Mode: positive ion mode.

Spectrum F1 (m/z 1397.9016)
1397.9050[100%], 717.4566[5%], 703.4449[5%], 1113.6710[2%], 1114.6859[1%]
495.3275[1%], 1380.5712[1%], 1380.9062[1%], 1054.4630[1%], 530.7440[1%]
Ion C77H130NaO20+, likely [M+Na]+ of C77H130O20; structure open. Observed at 17.5 min.

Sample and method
Source: Theonella swinhoei
Instrument: Q Exactive
Preparation in this study: Sponge extracts analysed by LC-MS on a Q Exactive; extraction phases and collision energy settings varied between runs.
Dataset: Theonella swinhoei (white chemotype)
Accession: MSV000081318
